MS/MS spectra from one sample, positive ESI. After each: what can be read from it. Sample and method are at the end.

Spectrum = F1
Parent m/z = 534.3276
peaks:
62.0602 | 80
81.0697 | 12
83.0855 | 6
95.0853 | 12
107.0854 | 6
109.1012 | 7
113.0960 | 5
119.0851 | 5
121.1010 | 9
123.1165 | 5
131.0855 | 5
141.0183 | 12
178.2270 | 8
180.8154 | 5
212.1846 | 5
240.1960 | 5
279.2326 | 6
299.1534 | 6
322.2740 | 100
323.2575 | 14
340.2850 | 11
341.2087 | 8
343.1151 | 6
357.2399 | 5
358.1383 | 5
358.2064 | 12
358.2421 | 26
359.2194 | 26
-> Likely formula C26H47NO10 ([M+H]+, ion C26H48NO10+). Estimated probability 0.72. CE 40.
Assigned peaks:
- 340.2850 C20H38NO3+
- 322.2740 C20H36NO2+
- 279.2326 C18H31O2+
- 240.1960 C14H26NO2+
- 141.0183 C6H5O4+
- 131.0855 C10H11+
- 123.1165 C9H15+
- 121.1010 C9H13+
- 119.0851 C9H11+
- 113.0960 C7H13O+
- 109.1012 C8H13+
- 107.0854 C8H11+
- 95.0853 C7H11+
- 83.0855 C6H11+
- 81.0697 C6H9+
- 62.0602 C2H8NO+

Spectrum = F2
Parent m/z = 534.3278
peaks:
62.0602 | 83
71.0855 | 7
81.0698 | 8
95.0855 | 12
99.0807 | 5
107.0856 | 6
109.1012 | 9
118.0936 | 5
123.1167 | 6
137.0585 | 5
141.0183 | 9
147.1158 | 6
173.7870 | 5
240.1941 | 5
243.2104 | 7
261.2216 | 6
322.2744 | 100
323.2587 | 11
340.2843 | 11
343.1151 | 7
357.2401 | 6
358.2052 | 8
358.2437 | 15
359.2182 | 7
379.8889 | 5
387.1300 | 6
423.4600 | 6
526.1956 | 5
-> Likely formula C26H47NO10 ([M+H]+, ion C26H48NO10+). Estimated probability 0.74. CE 40.
Assigned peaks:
- 340.2843 C20H38NO3+
- 323.2587 C20H35O3+
- 322.2744 C20H36NO2+
- 261.2216 C18H29O+
- 243.2104 C18H27+
- 141.0183 C6H5O4+
- 123.1167 C9H15+
- 109.1012 C8H13+
- 107.0856 C8H11+
- 99.0807 C6H11O+
- 95.0855 C7H11+
- 81.0698 C6H9+
- 71.0855 C5H11+
- 62.0602 C2H8NO+

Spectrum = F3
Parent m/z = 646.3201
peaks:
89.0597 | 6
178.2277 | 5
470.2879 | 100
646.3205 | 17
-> Likely formula C32H49NO11 ([M+Na]+, ion C32H49NNaO11+). This scan alone may not settle the call. Estimated probability 0.91. CE 20.
Assigned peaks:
- 646.3205 C32H49NNaO11+ (precursor)
- 470.2879 C26H41NNaO5+
- 89.0597 C4H9O2+

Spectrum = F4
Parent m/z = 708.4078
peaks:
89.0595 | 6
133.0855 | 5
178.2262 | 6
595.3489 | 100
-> Small ions: 89.0595 C4H9O2+. Candidate ion formulas, none certain: C36H58N3O11+ (score 0.17, explains 73%). CE 20.

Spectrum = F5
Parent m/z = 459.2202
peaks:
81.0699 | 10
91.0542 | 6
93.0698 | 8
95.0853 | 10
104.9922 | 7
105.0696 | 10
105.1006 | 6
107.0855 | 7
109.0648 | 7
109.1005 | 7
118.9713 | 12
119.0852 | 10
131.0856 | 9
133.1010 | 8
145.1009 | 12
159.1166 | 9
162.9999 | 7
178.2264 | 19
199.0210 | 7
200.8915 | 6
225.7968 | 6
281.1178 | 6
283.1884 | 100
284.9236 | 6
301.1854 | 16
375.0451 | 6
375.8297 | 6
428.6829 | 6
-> Mass differences fit C6H8O6 to 283.1884. Small ions: 133.1010 C10H13+, 131.0856 C10H11+, 109.0648 C7H9O+, 107.0855 C8H11+, 105.0696 C8H9+, 95.0853 C7H11+, 93.0698 C7H9+, 91.0542 C7H7+, 81.0699 C6H9+. CE 50.

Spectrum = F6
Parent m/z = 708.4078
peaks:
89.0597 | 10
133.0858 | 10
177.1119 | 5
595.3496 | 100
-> Small ions: 133.0858 C6H13O3+, 89.0597 C4H9O2+. Candidate ion formulas, none certain: C36H58N3O11+ (score 0.14, explains 52%). CE 20.

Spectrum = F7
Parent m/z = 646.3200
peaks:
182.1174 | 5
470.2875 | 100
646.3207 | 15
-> Best ion formula, uncertain: C32H49NNaO11+. Estimated probability 0.66. CE 20.
Assigned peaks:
- 646.3207 C32H49NNaO11+ (precursor)
- 470.2875 C26H41NNaO5+
- 182.1174 C10H16NO2+

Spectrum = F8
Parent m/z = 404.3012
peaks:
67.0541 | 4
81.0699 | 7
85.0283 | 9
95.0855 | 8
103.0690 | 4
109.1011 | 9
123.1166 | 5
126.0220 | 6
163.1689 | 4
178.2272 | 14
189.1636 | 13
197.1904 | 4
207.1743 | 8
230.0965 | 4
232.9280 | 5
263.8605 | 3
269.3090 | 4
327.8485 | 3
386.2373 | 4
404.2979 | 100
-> Small ions: 123.1166 C9H15+, 109.1011 C8H13+, 95.0855 C7H11+, 85.0283 C4H5O2+, 81.0699 C6H9+, 67.0541 C5H7+. CE 25.

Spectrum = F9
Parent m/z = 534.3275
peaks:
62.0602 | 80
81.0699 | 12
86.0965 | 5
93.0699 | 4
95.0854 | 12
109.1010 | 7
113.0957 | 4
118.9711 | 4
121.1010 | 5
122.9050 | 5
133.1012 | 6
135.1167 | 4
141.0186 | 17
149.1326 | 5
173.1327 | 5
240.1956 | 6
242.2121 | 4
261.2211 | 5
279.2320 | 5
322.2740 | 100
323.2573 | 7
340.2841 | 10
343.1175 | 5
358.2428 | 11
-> Likely formula C26H47NO10 ([M+H]+, ion C26H48NO10+). Estimated probability 0.74. CE 40.
Assigned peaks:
- 322.2740 C20H36NO2+
- 279.2320 C18H31O2+
- 261.2211 C18H29O+
- 242.2121 C14H28NO2+
- 240.1956 C14H26NO2+
- 173.1327 C13H17+
- 149.1326 C11H17+
- 141.0186 C6H5O4+
- 135.1167 C10H15+
- 133.1012 C10H13+
- 121.1010 C9H13+
- 113.0957 C7H13O+
- 109.1010 C8H13+
- 95.0854 C7H11+
- 93.0699 C7H9+
- 86.0965 C5H12N+
- 81.0699 C6H9+
- 62.0602 C2H8NO+

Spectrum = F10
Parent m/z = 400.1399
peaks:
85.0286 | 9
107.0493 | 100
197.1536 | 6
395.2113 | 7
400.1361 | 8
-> Small ions: 107.0493 C7H7O+, 85.0286 C4H5O2+. CE 25.

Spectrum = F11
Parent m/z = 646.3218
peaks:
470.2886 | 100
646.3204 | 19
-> Best ion formula, uncertain: C32H49NNaO11+. Estimated probability 0.69. CE 20.
Assigned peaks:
- 646.3204 C32H49NNaO11+ (precursor)
- 470.2886 C26H41NNaO5+

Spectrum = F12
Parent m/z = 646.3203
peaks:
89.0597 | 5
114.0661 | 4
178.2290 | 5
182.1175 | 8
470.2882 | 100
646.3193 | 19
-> Best ion formula, uncertain: C32H49NNaO11+. Estimated probability 0.66. CE 20.
Assigned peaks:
- 646.3193 C32H49NNaO11+ (precursor)
- 470.2882 C26H41NNaO5+
- 182.1175 C10H16NO2+
- 89.0597 C4H9O2+

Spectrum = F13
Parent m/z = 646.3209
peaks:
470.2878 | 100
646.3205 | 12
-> Best ion formula, uncertain: C32H49NNaO11+. Estimated probability 0.68. CE 20.
Assigned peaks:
- 646.3205 C32H49NNaO11+ (precursor)
- 470.2878 C26H41NNaO5+

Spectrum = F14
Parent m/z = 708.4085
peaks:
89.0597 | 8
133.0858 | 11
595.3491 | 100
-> Small ions: 133.0858 C6H13O3+, 89.0597 C4H9O2+. CE 20.

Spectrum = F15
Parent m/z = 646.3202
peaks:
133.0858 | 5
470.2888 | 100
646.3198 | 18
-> Best ion formula, uncertain: C32H49NNaO11+. Estimated probability 0.69. CE 20.
Assigned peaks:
- 646.3198 C32H49NNaO11+ (precursor)
- 470.2888 C26H41NNaO5+
- 133.0858 C6H13O3+

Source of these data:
Source given for the study: Homo sapiens
Title: Recurrent unidentified spectra of human urine (consensus spectra)
